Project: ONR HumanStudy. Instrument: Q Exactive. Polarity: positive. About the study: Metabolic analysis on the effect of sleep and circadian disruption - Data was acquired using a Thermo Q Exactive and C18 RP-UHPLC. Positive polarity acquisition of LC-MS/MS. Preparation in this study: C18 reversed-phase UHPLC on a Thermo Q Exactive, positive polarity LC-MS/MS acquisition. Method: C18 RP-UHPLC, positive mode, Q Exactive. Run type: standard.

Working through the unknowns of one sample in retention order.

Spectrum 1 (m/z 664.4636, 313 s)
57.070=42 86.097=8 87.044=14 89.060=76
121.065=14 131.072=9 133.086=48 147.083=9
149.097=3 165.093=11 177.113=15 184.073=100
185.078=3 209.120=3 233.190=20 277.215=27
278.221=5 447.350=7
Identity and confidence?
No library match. No formula scored well. Fragments with one fitting formula: 89.060 C4H9O2+, 87.044 C4H7O2+, 86.097 C5H12N+, 57.070 C4H9+. Possible markers: 89.060 (polyethylene glycol unit).

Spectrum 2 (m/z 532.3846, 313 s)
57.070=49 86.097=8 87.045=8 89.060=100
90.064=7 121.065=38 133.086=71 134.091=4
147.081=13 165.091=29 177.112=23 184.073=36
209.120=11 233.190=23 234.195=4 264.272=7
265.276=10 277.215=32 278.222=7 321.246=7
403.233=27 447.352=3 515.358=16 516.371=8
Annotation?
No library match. Candidate ion formulas, none certain: C28H54NO8+ 0.57. Assuming C28H54NO8+: fragment formulas: 515.358 C28H51O8+, 403.233 C20H35O8+, 277.215 C18H29O2+, 233.190 C16H25O+, 165.091 C10H13O2+, 147.081 C10H11O+, 121.065 C8H9O+, 87.045 C4H7O2+, 57.070 C4H9+. Neutral losses: NH3 to 515.358.

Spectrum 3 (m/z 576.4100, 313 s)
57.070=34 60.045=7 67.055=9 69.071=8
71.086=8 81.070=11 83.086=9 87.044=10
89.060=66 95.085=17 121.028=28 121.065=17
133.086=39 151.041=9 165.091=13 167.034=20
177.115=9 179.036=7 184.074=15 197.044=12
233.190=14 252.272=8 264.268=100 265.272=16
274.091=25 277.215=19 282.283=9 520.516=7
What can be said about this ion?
Composition C30H58NO9+; not identified further. A better scan would help confirm this. Confidence 0.98.
Peak assignments: 277.215 C18H29O2+; 274.091 C11H16NO7+; 264.268 C18H34N+; 233.190 C16H25O+; 197.044 C9H9O5+; 167.034 C8H7O4+; 165.091 C10H13O2+; 133.086 C6H13O3+; 121.065 C8H9O+; 121.028 C7H5O2+; 95.085 C7H11+; 89.060 C4H9O2+; 87.044 C4H7O2+; 83.086 C6H11+; 81.070 C6H9+; 71.086 C5H11+; 69.071 C5H9+; 67.055 C5H7+; 57.070 C4H9+

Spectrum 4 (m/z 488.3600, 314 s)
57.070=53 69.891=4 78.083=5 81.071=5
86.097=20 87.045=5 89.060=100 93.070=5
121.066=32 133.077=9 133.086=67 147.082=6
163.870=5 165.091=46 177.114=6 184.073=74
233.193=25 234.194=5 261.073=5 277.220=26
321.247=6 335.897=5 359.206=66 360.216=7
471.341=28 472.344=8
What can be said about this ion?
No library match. No formula scored well. Fragments with one fitting formula: 89.060 C4H9O2+, 86.097 C5H12N+, 57.070 C4H9+. Possible markers: 89.060 (polyethylene glycol unit).

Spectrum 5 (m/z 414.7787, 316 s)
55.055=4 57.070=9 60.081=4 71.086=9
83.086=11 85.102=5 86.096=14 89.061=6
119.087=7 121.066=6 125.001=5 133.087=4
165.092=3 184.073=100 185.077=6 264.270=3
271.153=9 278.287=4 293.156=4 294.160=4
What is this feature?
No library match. No formula scored well. Fragments with one fitting formula: 89.061 C4H9O2+, 86.096 C5H12N+, 85.102 C6H13+, 83.086 C6H11+, 71.086 C5H11+, 57.070 C4H9+.

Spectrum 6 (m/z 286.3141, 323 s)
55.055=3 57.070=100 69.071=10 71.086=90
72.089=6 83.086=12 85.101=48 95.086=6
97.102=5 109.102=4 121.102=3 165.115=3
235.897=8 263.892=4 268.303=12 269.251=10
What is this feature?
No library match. No formula scored well. Neutral losses: H2O to 268.303. Fragments with one fitting formula: 85.101 C6H13+, 83.086 C6H11+, 71.086 C5H11+, 69.071 C5H9+, 57.070 C4H9+.

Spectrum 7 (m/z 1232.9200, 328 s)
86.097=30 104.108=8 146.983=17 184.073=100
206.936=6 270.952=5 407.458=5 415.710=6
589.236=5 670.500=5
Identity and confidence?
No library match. No formula scored well. Fragments with one fitting formula: 104.108 C5H14NO+, 86.097 C5H12N+.

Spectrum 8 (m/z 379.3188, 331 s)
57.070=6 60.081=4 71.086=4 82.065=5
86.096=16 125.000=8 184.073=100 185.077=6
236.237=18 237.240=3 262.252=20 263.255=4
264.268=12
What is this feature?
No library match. No formula scored well. Fragments with one fitting formula: 86.096 C5H12N+, 57.070 C4H9+.

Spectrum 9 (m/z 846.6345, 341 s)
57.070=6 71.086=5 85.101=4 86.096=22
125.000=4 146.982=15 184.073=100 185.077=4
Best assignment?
Best ion formula, uncertain: C48H90NNaO7P+. Class: Glycerophospholipids. This ion alone may not settle the call. Confidence 0.83.
Peak assignments: 146.982 C2H5NaO4P+; 86.096 C5H12N+; 85.101 C6H13+; 71.086 C5H11+; 57.070 C4H9+

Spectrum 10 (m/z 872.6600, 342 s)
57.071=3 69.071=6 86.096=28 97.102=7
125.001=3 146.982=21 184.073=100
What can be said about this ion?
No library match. No formula scored well. Fragments with one fitting formula: 97.102 C7H13+, 86.096 C5H12N+, 69.071 C5H9+.

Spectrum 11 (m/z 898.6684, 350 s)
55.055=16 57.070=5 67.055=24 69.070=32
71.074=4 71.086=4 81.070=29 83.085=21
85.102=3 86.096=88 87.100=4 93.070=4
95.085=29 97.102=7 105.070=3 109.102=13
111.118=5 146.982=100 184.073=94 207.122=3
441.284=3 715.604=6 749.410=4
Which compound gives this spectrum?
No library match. No formula scored well. Fragments with one fitting formula: 109.102 C8H13+, 97.102 C7H13+, 86.096 C5H12N+, 83.085 C6H11+, 81.070 C6H9+, 69.070 C5H9+, 67.055 C5H7+, 55.055 C4H7+.

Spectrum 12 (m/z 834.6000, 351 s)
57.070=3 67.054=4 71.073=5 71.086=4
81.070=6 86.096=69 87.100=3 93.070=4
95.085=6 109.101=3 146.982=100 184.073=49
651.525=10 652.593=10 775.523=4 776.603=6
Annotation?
Ion C46H86NNaO8P+, likely [M+Na]+ of C46H86NO8P; structure open. Class: Glycerophospholipids. Confidence 0.83.
Peak assignments: 146.982 C2H5NaO4P+; 95.085 C7H11+; 86.096 C5H12N+; 81.070 C6H9+; 67.054 C5H7+

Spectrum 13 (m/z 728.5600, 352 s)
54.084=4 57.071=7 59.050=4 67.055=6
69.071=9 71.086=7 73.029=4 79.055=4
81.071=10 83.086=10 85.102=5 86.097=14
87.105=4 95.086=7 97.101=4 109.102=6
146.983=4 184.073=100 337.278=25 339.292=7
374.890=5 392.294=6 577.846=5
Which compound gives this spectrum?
Best ion formula, uncertain: C41H79NO7P+. Confidence 0.84.
Peak assignments: 184.073 C5H15NO4P+; 146.983 C4H4O4P+; 109.102 C8H13+; 97.101 C7H13+; 95.086 C7H11+; 86.097 C5H12N+; 85.102 C6H13+; 83.086 C6H11+; 81.071 C6H9+; 79.055 C6H7+; 73.029 C3H5O2+; 71.086 C5H11+; 69.071 C5H9+; 67.055 C5H7+; 59.050 C3H7O+; 57.071 C4H9+

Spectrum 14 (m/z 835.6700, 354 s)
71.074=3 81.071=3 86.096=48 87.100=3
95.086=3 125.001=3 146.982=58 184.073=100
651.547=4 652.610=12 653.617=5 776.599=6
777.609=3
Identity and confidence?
Best ion formula, uncertain: C47H93N2NaO6P+. Class: Sphingolipids. A better scan would help confirm this. Confidence 0.86.
Peak assignments: 776.599 C44H84NNaO6P+ (C3H9N lost); 146.982 C2H5NaO4P+; 86.096 C5H12N+

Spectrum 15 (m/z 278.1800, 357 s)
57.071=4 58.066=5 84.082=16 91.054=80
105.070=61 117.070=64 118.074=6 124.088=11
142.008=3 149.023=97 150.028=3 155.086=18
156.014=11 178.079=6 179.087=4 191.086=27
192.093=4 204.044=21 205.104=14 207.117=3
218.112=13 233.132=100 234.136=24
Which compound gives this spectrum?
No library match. No formula scored well. Fragments with one fitting formula: 84.082 C5H10N+, 58.066 C3H8N+. Possible markers: 84.082 (lysine or pipecolate immonium).

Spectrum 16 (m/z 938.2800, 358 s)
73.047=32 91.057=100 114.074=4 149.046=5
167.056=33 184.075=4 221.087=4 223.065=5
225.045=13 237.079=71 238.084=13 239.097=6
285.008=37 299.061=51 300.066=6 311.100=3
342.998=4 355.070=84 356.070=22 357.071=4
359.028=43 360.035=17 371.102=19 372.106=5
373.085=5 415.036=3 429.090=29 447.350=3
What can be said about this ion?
Reads as siloxane background ion. Confidence 0.95.

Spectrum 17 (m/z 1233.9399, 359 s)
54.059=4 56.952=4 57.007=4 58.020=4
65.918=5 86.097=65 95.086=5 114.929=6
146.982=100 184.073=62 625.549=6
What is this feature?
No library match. No formula scored well. Fragments with one fitting formula: 95.086 C7H11+, 86.097 C5H12N+.

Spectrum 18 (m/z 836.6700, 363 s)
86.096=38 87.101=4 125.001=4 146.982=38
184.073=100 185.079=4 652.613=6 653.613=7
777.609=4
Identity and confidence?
Composition C47H93N2NaO6P+; not identified further. Class: Sphingolipids. What was isolated is the M+1 isotope of that ion. Confidence 0.91.

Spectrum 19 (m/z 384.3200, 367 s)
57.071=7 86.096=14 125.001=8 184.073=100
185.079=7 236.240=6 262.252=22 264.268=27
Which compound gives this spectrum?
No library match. No formula scored well. Fragments with one fitting formula: 86.096 C5H12N+, 57.071 C4H9+.
